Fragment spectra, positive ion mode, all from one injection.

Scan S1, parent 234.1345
81.0715 5
91.0538 6 (C7H7+)
98.9745 8
119.0369 8
119.0535 5
128.0603 5
129.0690 10
136.0614 100 (C5H6N5+)
137.0588 10
144.0781 6
146.9730 6
149.0125 5
164.9857 13
172.0747 21
173.0569 5
189.0059 5
190.0856 8
234.1338 32 (precursor)
Call: Ion C11H16N5O+, likely [M+H]+ of C11H15N5O; structure open. Likely class: Imidazopyrimidines. RT 0.8 min.

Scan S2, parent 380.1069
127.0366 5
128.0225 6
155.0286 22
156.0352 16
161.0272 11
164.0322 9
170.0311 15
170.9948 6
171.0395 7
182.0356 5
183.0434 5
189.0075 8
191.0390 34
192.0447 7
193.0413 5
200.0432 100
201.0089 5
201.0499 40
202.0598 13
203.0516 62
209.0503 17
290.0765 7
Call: Neutral losses: C6H12O6 to 200.0432. Fragments with one fitting formula: 171.0395 C6H7N2O4+. No confident formula. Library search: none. RT 6.7 min.

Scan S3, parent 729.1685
163.0393 5 (C9H7O3+)
269.0799 6 (C16H13O4+)
295.0586 13
296.0623 9
297.0705 5
387.1630 13
537.0978 11 (C25H22NaO12+)
555.1140 20
622.0303 11
665.1468 6 (C31H30NaO15+)
683.1498 14
684.1610 11 (C31H33NaO16+•)
711.1512 26 (C32H32NaO17+)
712.1508 10
729.1664 100 (precursor)
Call: Ion C32H34NaO18+, likely [M+Na]+ of C32H34O18; structure open. RT 1.8 min.
Ranked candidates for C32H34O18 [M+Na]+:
O=C(OC1CC(O)(C(=O)O)CC(O)C1O)C1=Cc2cc(O)c(O)cc2C(c2ccc(O)c(O)c2)C1C(=O)OC1CC(O)(C(=O)O)CC(O)C1O: 0.11
O=C(C=Cc1cc(O)c2c(c1)C(c1ccc(O)c(O)c1)C(C(=O)OC1CC(O)(C(=O)O)CC(O)C1O)O2)OC1CC(O)(C(=O)O)CC(O)C1O: 0.06
O=C(C=Cc1ccc(O)c2c1C(C(=O)OC1CC(O)(C(=O)O)CC(O)C1O)C(c1ccc(O)c(O)c1)O2)OC1CC(O)(C(=O)O)CC(O)C1O: 0.06
O=C(C=Cc1ccc(O)c(O)c1-c1c(C=CC(=O)OC2CC(O)(C(=O)O)CC(O)C2O)ccc(O)c1O)OC1CC(O)(C(=O)O)CC(O)C1O: 0.05
O=C(C=Cc1cc(O)c2c(c1)C(C(=O)OC1CC(O)(C(=O)O)CC(O)C1O)C(c1ccc(O)c(O)c1)O2)OC1CC(O)(C(=O)O)CC(O)C1O: 0.04
not listed: 0.68

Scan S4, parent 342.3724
85.0239 3
85.1031 5
95.0873 7
113.0959 4 (C7H13O+)
155.1432 59 (C10H19O+)
156.1466 10
171.0377 6
184.2044 5
186.2215 17 (C12H28N+)
200.0466 3
249.0288 4
340.3574 10
342.3731 100 (precursor)
Call: Tentative composition C22H48NO+. RT 6.6 min.

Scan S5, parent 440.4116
102.0899 6
200.0418 5
239.0446 6
283.2624 58 (C18H35O2+)
284.2678 12
300.2888 15 (C18H38NO2+)
340.3212 100 (C21H42NO2+)
341.3250 15
384.3501 4
440.4088 47 (precursor)
Call: Ion C27H54NO3+, likely [M+H]+ of C27H53NO3; structure open. This scan alone may not settle the call. RT 7.3 min.
Ranked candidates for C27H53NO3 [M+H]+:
CCCCCCCCCCCCCCCC(=O)OCCN1C(C)(C)CC(O)CC1(C)C (in silico): 0.15
not listed: 0.85

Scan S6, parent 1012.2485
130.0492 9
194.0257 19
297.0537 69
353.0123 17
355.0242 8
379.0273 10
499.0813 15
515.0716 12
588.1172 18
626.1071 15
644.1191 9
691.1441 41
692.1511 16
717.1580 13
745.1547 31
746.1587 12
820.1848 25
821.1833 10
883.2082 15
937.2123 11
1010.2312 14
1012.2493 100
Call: Neutral losses: C2H5NO2 to 937.2123, C5H7NO3 to 883.2082. Fragments with one fitting formula: 130.0492 C5H8NO3+. No confident formula. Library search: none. RT 2.8 min.

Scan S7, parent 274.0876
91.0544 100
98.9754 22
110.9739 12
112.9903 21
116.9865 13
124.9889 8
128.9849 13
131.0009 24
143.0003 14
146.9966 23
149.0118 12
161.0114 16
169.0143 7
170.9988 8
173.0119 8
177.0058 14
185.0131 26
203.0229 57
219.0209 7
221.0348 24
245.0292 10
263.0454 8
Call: Reads as metal adduct ion. RT 2.8 min.

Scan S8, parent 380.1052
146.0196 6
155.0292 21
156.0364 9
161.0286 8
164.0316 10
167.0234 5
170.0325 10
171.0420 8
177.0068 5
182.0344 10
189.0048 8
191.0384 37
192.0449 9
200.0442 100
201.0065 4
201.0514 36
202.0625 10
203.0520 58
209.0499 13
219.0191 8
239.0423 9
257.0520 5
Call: No confident formula. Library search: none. RT 5.6 min.

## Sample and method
Organism or sample type: Malus domestica
Mass spectrometer: maXis
Run details: extract: ethanol-water (9:1); method: maXis Impact HD, C18, positive; material: apple cider; strain: Fuji
